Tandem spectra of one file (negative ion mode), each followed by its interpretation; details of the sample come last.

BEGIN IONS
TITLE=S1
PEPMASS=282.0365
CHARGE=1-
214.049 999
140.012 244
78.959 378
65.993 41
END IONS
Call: Tentatively glycerol-3-phosphoethanolamine, NCCOP(=O)(O)OCC(O)CO (C5H14NO6P, [M-H+HCOONa]-). This ion alone may not settle the call. Retention time: 583 s. Collision energy 37.

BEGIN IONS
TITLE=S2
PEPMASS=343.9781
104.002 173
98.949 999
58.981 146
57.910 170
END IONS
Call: Reads as inorganic or metal-containing ion. Retention time: 587 s. Collision energy 37.

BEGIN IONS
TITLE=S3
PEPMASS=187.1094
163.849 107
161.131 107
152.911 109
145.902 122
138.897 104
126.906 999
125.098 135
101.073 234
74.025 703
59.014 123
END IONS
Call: Ion C8H15N2O3-, likely [M-H]- of C8H16N2O3; structure open. Retention time: 580 s. Collision energy 37.

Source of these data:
Source: Mus musculus
MS platform: Thermo Q Exactive Plus Orbitrap
Sample metadata: material: primary hepatocytes; genotype: wild type; time: 60 min after glutamine; treatment: 5 mM glutamine resupply after glutamine-free medium; chromatography: Other; HILICpak VT50 2D column (150 mm x 2.0 mm, 5 µm particle size, Shodex, Japan)
Study: GLS2KO vs WT mouse hepatocytes
